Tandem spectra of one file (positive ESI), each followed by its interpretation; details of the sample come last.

{"spectrum_id": "F1", "precursor": 363.3130, "mz": [89.0581,99.0803,111.1150,125.1325,133.0847,151.0959,164.0808,169.1943,170.1969,177.1109,178.1142,195.1216,196.1264,197.1178,213.2217,223.1472,257.2426,258.2472,260.1741,287.2024,318.1283,363.3099], "RelativeIntensity": [8,7,12,7,78,14,9,25,9,30,13,100,8,12,7,8,10,9,9,8,14,65], "assignment": ["","C6H11O+","C8H15+","C9H17+","","C6H15O4+","","C12H25+ (C8H18O5 lost)","","","","C8H19O5+ (C12H24 lost)","","","C14H29O+ (C6H14O4 lost)","","","","","","","C20H43O5+ precursor"]}
ID: Tentatively 3,6,9,12-Tetraoxatetracosan-1-ol, CCCCCCCCCCCCOCCOCCOCCOCCO or a related isomer (C20H42O5, [M+H]+). (p = 0.56). Retention 400 s.
Candidates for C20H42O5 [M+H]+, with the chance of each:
  3,6,9,12-Tetraoxatetracosan-1-ol, CCCCCCCCCCCCOCCOCCOCCOCCO, p=56%
  2-[2-[2-[2-(3-methylundecoxy)ethoxy]ethoxy]ethoxy]ethanol, CCCCCCCCC(C)CCOCCOCCOCCOCCO, p=4%
  2-[2-[2-[2-(5-methylundecoxy)ethoxy]ethoxy]ethoxy]ethanol, CCCCCCC(C)CCCCOCCOCCOCCOCCO, p=4%
  something else, p=36%

{"spectrum_id": "F2", "precursor": 658.5139, "mz": [113.0598,128.0808,133.0824,177.1110,221.1346,222.1355,229.1596,243.1527,265.1636,271.2619,283.2586,315.2844,316.2868,325.2076,393.2790,417.2751,459.2813,554.4489,641.4806,642.4821,643.4880,658.5067], "RelativeIntensity": [4,4,12,7,8,4,5,5,4,6,10,7,4,4,4,4,11,4,26,13,8,100], "assignment": ["C6H9O2+","","","C8H17O4+","C10H21O5+","","C16H21O+","","C12H25O6+","C17H35O2+","C18H35O2+","C19H39O3+","","","","","C20H43O11+ (C13H29N lost)","","C33H69O11+ (NH3 lost)","C32H68NO11+ (CH4 lost)","","C33H72NO11+ precursor"]}
ID: Ion formula probably C33H72NO11+. Class: Organooxygen compounds. A better scan would help confirm this. (p = 0.88). Retention 403 s.

{"spectrum_id": "F3", "precursor": 482.4081, "mz": [118.0930,133.0858,177.1109,183.2079,195.1139,221.1335,223.0610,239.1442,271.2606,283.1750,284.1751,315.2866,377.3261,399.3046,400.2995,404.2156,462.1870,465.3755,466.3773,467.3885,476.1772,482.4037], "RelativeIntensity": [5,18,20,11,10,10,5,7,6,59,5,14,5,5,5,7,8,100,44,5,6,28], "assignment": ["","","","C13H27+","","","","","","C12H27O7+ (C13H29N lost)","","","C21H45O5+ (C4H11NO2 lost)","","","","","C25H53O7+ (NH3 lost)","","","","C25H56NO7+ precursor"]}
ID: Ion C25H56NO7+, likely [M+NH4]+ of C25H52O7; structure open. Class: Organooxygen compounds. (p = 0.84). Retention 403 s.
Candidates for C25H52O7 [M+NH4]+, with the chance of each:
  CCCCCCCCCCCCCOCCOCCOCCOCCOCCOCCO, p=33%
  CC(C)CCCCCCCCCCOCCOCCOCCOCCOCCOCCO, p=15%
  something else, p=52%

{"spectrum_id": "F4", "precursor": 526.4354, "mz": [95.0861,127.1465,133.0884,136.0840,166.0832,177.1059,195.1147,221.1335,240.1564,301.2171,315.2916,321.1281,325.1881,327.2004,328.2019,331.2284,421.3420,421.3491,509.4036,510.4034,516.3276,526.4283], "RelativeIntensity": [9,9,9,10,10,20,10,17,9,10,17,9,13,30,14,10,13,12,100,33,9,75], "assignment": ["C7H11+","C9H19+","","","","","C15H15+","","C13H22NO3+","","","","","C14H31O8+ (C13H29N lost)","","","","C23H49O6+ (C4H11NO2 lost)","C27H57O8+ (NH3 lost)","","","C27H60NO8+ precursor"]}
ID: Ion C27H60NO8+, likely [M+NH4]+ of C27H56O8; structure open. A better scan would help confirm this. (p = 0.75). Retention 404 s.
Candidates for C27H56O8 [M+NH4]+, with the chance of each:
  CCCCCCCCCCCCCOCCOCCOCCOCCOCCOCCOCCO, p=16%
  CC(C)CCCCCCCCCCOCCOCCOCCOCCOCCOCCOCCO, p=12%
  something else, p=72%

{"spectrum_id": "F5", "precursor": 570.4633, "mz": [107.0864,113.1274,118.0887,127.1488,133.0851,133.1155,177.1140,207.1371,265.1615,283.1814,315.2927,316.2911,371.2274,372.2322,436.6687,547.9654,553.4290,554.4336,554.4863,555.4347,556.0182,570.4564], "RelativeIntensity": [9,5,5,5,13,5,5,5,8,8,7,6,24,5,5,6,57,16,5,6,5,100], "assignment": ["C8H11+","","","C9H19+","C6H13O3+","","","C13H19O2+","C12H25O6+","","","","C16H35O9+ (C13H29N lost)","","","","C29H61O9+ (NH3 lost)","","","","","C29H64NO9+ precursor"]}
ID: Ion C29H64NO9+, likely [M+NH4]+ of C29H60O9; structure open. Class: Organooxygen compounds. (p = 0.76). Retention 404 s.
Candidates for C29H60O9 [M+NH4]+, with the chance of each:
  CCCCCCCCCCCCCOCCOCCOCCOCCOCCOCCOCCOCCO, p=24%
  something else, p=76%

{"spectrum_id": "F6", "precursor": 435.2421, "mz": [97.0994,113.9750,131.0637,133.0888,134.0876,151.0976,177.1088,183.2089,214.0238,221.1398,239.1472,325.1848,329.2191,351.3169,355.2810,356.2841,357.2923,373.3091,381.8390,420.3555,421.3505,433.2894], "RelativeIntensity": [4,4,4,9,5,4,9,7,5,5,25,4,4,5,100,21,4,4,4,4,37,7], "assignment": ["","","","","","","","C13H27+","","","","","","","C19H40NaO4+ (SO3 lost)","","","","","","",""]}
ID: Ion C19H40NaO7S+, likely [M+Na]+ of C19H40O7S; structure open. A better scan would help confirm this. (p = 0.77). Retention 404 s.
Candidates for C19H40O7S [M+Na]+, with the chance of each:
  2-[2-(2-tridecoxyethoxy)ethoxy]ethyl hydrogen sulfate, CCCCCCCCCCCCCOCCOCCOCCOS(=O)(=O)O, p=32%
  something else, p=68%

{"spectrum_id": "F7", "precursor": 346.2980, "mz": [91.0540,97.0609,111.0793,112.0832,121.0990,123.1126,130.0958,137.1297,149.1313,153.0196,219.2078,220.2146,230.1660,237.2190,238.2232,255.2299,256.2382,311.2554,312.2620,322.6692,329.2700,344.6595], "RelativeIntensity": [10,9,10,10,37,11,8,12,20,9,60,25,9,100,15,18,11,28,22,9,27,11], "assignment": ["C7H7+","","C7H11O+","","C9H13+","","","","C11H17+ (C8H23NO4 lost)","","C16H27+ (C3H13NO4 lost)","","","C16H29O+ (C3H11NO3 lost)","","C16H31O2+ (C3H9NO2 lost)","","C19H35O3+ (H2O + NH3 lost)","","","C19H37O4+ (NH3 lost)",""]}
ID: Ion C19H40NO4+, likely [M+NH4]+ of C19H36O4; structure open. (p = 0.96). Retention 407 s.

{"spectrum_id": "F8", "precursor": 329.2707, "mz": [97.0974,107.0831,109.0984,111.0799,121.0981,123.1153,135.1159,137.1330,138.1350,149.0595,149.1319,153.1221,163.1479,177.1654,185.1578,219.2094,220.2119,237.2197,238.2241,255.2321,311.2572,312.2549], "RelativeIntensity": [7,12,8,7,17,16,29,11,6,25,7,7,10,8,8,100,23,72,23,8,37,8], "assignment": ["","C8H11+","","C7H11O+","","C9H15+","C10H15+ (C9H22O4 lost)","C10H17+ (C9H20O4 lost)","","","C11H17+ (C8H20O4 lost)","","C12H19+ (C7H18O4 lost)","","","C16H27+ (C3H10O4 lost)","","C16H29O+ (C3H8O3 lost)","","C16H31O2+ (C3H6O2 lost)","C19H35O3+ (H2O lost)",""]}
ID: Probably MG 16:1, C19H36O4, as [M+H]+. (p = 0.81). Retention 408 s.

{"spectrum_id": "F9", "precursor": 479.2685, "mz": [131.0659,133.0857,140.1566,161.0135,177.1122,183.2089,191.0356,195.1187,221.1362,222.1267,236.0823,252.1555,283.1729,284.1880,287.2361,315.2951,336.7915,399.3070,400.3101,465.3784,466.3810,477.3159], "RelativeIntensity": [5,27,5,5,15,5,5,10,5,6,5,5,87,5,6,6,5,94,30,100,17,7], "assignment": ["","C6H13O3+","","","C8H17O4+","C13H27+","","","","","","","C12H27O7+ (C9H17NaOS lost)","","","","","C21H44NaO5+ (SO3 lost)","","","",""]}
ID: Ion formula probably C21H44NaO8S+. A better scan would help confirm this. (p = 0.68). Retention 408 s.
Candidates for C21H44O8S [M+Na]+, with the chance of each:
  CCCCCCCCCCCCCOCCOCCOCCOCCOS(=O)(=O)O, p=33%
  something else, p=67%

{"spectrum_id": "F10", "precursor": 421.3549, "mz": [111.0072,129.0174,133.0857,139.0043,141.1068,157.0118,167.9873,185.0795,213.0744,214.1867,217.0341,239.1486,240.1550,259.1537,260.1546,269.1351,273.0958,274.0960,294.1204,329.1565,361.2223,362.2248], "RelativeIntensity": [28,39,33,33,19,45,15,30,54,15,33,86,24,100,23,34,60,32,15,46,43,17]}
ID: Ion formula probably C23H49O6+. A better scan would help confirm this. Some main peaks are unassigned, so the spectrum may be mixed. Retention 408 s.

{"spectrum_id": "F11", "precursor": 394.3549, "mz": [102.0689,107.0686,113.1311,116.8433,133.0835,141.1634,151.0954,177.1117,183.2044,189.1524,195.1216,196.0167,196.1275,201.1662,227.2415,271.2636,306.1310,333.2943,340.0062,353.1735,377.3233,378.3291], "RelativeIntensity": [4,6,5,3,17,3,15,11,8,3,100,3,16,3,3,6,3,5,3,6,85,23], "assignment": ["","C4H11O3+","C8H17+","","","","C6H15O4+","","","","C8H19O5+ (C13H29N lost)","","","","","","","C19H41O4+ (C2H7NO lost)","","","C21H45O5+ (NH3 lost)",""]}
ID: Ion C21H48NO5+, likely [M+NH4]+ of C21H44O5; structure open. (p = 0.77). Retention 409 s.
Candidates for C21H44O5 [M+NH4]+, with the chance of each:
  2-[2-[2-(2-tridecoxyethoxy)ethoxy]ethoxy]ethanol, CCCCCCCCCCCCCOCCOCCOCCOCCO, p=10%
  something else, p=90%

{"spectrum_id": "F12", "precursor": 526.4283, "mz": [95.0823,115.0664,117.0884,133.0851,177.1132,183.2101,195.1250,215.1100,221.1376,239.1442,271.2583,283.1734,307.2198,309.1791,315.2869,327.1965,328.2043,421.3505,509.4028,510.4049,523.2607,526.4276], "RelativeIntensity": [12,9,9,20,17,14,8,8,12,11,13,11,7,9,12,82,15,9,95,26,9,100], "assignment": ["","","","","","C13H27+","","","","","","C12H27O7+","","","","C14H31O8+ (C13H29N lost)","","C23H49O6+ (C4H11NO2 lost)","C27H57O8+ (NH3 lost)","","","C27H60NO8+ precursor"]}
ID: Ion C27H60NO8+, likely [M+NH4]+ of C27H56O8; structure open. A better scan would help confirm this. (p = 0.76). Retention 409 s.
Candidates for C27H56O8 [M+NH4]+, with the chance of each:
  CCCCCCCCCCCCCOCCOCCOCCOCCOCCOCCOCCO, p=16%
  CC(C)CCCCCCCCCCOCCOCCOCCOCCOCCOCCOCCO, p=12%
  something else, p=72%

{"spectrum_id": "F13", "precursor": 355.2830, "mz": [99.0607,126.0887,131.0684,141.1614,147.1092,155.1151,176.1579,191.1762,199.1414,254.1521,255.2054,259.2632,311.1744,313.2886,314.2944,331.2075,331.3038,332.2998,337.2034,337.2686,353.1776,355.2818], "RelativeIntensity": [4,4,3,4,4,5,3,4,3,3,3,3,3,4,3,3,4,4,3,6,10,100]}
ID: Ion formula C21H39O4+; adduct and structure open. A better scan would help confirm this. Retention 411 s.

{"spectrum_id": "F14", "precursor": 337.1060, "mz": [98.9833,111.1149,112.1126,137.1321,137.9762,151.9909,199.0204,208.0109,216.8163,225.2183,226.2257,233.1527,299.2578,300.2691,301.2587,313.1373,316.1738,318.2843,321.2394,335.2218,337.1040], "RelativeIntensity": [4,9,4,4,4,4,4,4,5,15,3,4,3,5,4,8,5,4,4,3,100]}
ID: Ion formula probably C18H18NaO5+. This ion alone may not settle the call. Retention 413 s.

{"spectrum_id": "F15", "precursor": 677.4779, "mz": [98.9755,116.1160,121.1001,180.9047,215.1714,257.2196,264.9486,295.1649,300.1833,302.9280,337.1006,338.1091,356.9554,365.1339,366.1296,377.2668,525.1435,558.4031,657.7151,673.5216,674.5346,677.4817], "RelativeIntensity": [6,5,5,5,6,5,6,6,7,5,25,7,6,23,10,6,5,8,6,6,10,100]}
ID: Ion formula C34H70NaO11+; adduct and structure open. This ion alone may not settle the call. Retention 418 s.

{"spectrum_id": "F16", "precursor": 567.3223, "mz": [133.0849,183.2089,211.2038,271.2589,315.2908,371.2250,443.3322,465.3786,467.3877,487.3596,488.3614,489.3643,553.4312,565.3647,565.4156], "RelativeIntensity": [4,2,3,3,3,5,5,3,2,100,26,11,14,2,2], "assignment": ["","","","","","C16H35O9+ (C9H17NaOS lost)","C23H48NaO6+ (C2H4O4S lost)","","","C25H52NaO7+ (SO3 lost)","","","","",""]}
ID: Tentatively CCCCCCCCCCCCCOCCOCCOCCOCCOCCOCCOS(=O)(=O)O or a related isomer (C25H52O10S, [M+Na]+). (p = 0.62). Retention 419 s.
Candidates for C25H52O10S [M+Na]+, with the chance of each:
  CCCCCCCCCCCCCOCCOCCOCCOCCOCCOCCOS(=O)(=O)O, p=62%
  something else, p=38%

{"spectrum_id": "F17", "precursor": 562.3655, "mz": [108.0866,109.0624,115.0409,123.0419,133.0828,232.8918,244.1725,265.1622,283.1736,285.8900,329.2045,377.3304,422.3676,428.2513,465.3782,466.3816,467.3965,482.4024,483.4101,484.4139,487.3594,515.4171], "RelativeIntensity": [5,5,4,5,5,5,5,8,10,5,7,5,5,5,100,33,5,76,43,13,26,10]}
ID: Ion formula probably C25H56NO10S+. This ion alone may not settle the call. Retention 420 s.

{"spectrum_id": "F18", "precursor": 730.5728, "mz": [115.1144,137.0972,173.1509,175.1356,194.0898,231.1971,233.1702,242.2160,244.1196,251.1590,289.2335,290.2355,365.1339,367.1882,382.2043,405.2316,415.2271,421.1630,506.1597,713.5419,714.5363,730.5660], "RelativeIntensity": [6,7,30,7,6,23,11,9,7,7,11,9,11,7,7,7,8,7,7,20,23,100], "assignment": ["","C9H13O+","C10H21O2+","","","","","","","","C16H33O4+","","","","C16H32NO9+","","","","","C37H77O12+ (NH3 lost)","C36H76NO12+ (CH4 lost)","C37H80NO12+ precursor"]}
ID: Ion formula probably C37H80NO12+. This ion alone may not settle the call. (p = 0.54). Retention 428 s.

{"spectrum_id": "F19", "precursor": 713.5473, "mz": [102.0629,105.0164,115.1097,117.0911,147.0848,173.1521,174.1562,175.1324,185.1272,208.1427,231.1931,233.1748,281.2295,289.2351,291.2183,298.7379,301.1861,459.9117,649.4091,695.4796,711.3601,713.5394], "RelativeIntensity": [7,7,33,19,9,100,11,13,7,9,46,17,7,12,8,8,8,7,7,8,8,10], "assignment": ["","C3H5O4+","C7H15O+","C6H13O2+","","C10H21O2+","","C9H19O3+","","","C13H27O3+","C12H25O4+","","C16H33O4+","C15H31O5+","","","","","","","C37H77O12+ precursor"]}
ID: Ion C37H77O12+, likely [M+H]+ of C37H76O12; structure open. Class: Organooxygen compounds. A better scan would help confirm this. (p = 0.74). Retention 429 s.
Candidates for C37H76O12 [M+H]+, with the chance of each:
  CCCCOCC(C)OCC(C)OCC(C)OCC(C)OCC(C)OCC(C)OCC(C)OCC(C)OCC(C)OCC(C)OCC(C)O, p=16%
  CCCCOC(C)COC(C)COC(C)COC(C)COC(C)COC(C)COC(C)COC(C)COC(C)COC(C)COC(C)CO, p=11%
  something else, p=73%

{"spectrum_id": "F20", "precursor": 472.2720, "mz": [91.0540,111.1156,127.1103,129.1281,142.9050,149.0226,158.0054,163.1117,195.1191,199.1686,200.1721,209.9942,219.1725,257.0837,258.0827,261.7865,281.2430,307.2252,336.3028,367.1898,385.3084,470.3053], "RelativeIntensity": [71,28,22,36,23,25,23,22,42,100,48,22,45,82,29,22,23,33,24,31,24,31], "assignment": ["C7H7+","C8H15+","C8H15O+","C8H17O+","","C8H5O3+","","C11H15O+","","C12H23O2+","","","C15H23O+","","","","C18H33O2+ (C9H5NO4 lost)","C19H31O3+ (C8H7NO3 lost)","","C23H27O4+ (C4H11NO2 lost)","",""]}
ID: Ion formula probably C27H38NO6+. (p = 0.58). Retention 435 s.

{"spectrum_id": "F21", "precursor": 584.4780, "mz": [133.0867,145.0999,163.1447,177.1110,197.2267,221.1382,264.1497,283.2647,285.2721,329.3019,353.2099,371.2270,372.2311,406.2217,465.2055,523.4170,525.4348,567.4440,568.4495,569.4708,582.9083,584.4715], "RelativeIntensity": [13,8,7,25,7,7,7,16,23,11,11,19,8,7,7,16,7,66,16,15,8,100], "assignment": ["C6H13O3+","C11H13+","","C8H17O4+","C14H29+","C10H21O5+","","C18H35O2+","","","","C16H35O9+","","","","C28H59O8+ (C2H7NO lost)","","C30H63O9+ (NH3 lost)","","","","C30H66NO9+ precursor"]}
ID: Ion C30H66NO9+, likely [M+NH4]+ of C30H62O9; structure open. A better scan would help confirm this. (p = 0.70). Retention 438 s.
Candidates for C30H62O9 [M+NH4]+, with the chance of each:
  CCCCCCCCCCCCCCOCCOCCOCCOCCOCCOCCOCCOCCO, p=43%
  something else, p=57%

{"spectrum_id": "F22", "precursor": 362.2137, "mz": [89.0586,91.0566,105.0329,129.0310,151.0980,157.0234,163.0742,164.0797,172.0390,176.0605,177.0666,178.0706,203.0713,204.0787,205.0852,232.0751,233.0760,249.0930,250.0854,251.0897,252.0941,336.9118], "RelativeIntensity": [7,7,19,10,21,5,100,19,7,5,22,7,28,36,14,83,34,7,66,18,16,8], "assignment": ["","","C7H5O+","C9H5O+","","","C10H11O2+ (C14H17N lost)","","C10H6NO2+ (C14H22 lost)","","","","","C15H10N+ (C9H18O2 lost)","","C16H10NO+ (C8H18O lost)","","","C16H12NO2+ (C8H16 lost)","","",""]}
ID: [M+H]+ of C24H27NO2; probably Octocrylene, CCCCC(CC)COC(=O)C(C#N)=C(c1ccccc1)c1ccccc1 or a near isomer. A better scan would help confirm this. (p = 0.74). Retention 439 s.
Candidates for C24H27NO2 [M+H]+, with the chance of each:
  Octocrylene, CCCCC(CC)COC(=O)C(C#N)=C(c1ccccc1)c1ccccc1, p=47%
  something else, p=53%

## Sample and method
Source: Homo sapiens
MS platform: maXis
Study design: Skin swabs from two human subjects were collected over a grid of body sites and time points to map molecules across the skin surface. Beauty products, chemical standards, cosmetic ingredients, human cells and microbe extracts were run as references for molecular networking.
Material: skin swab
Data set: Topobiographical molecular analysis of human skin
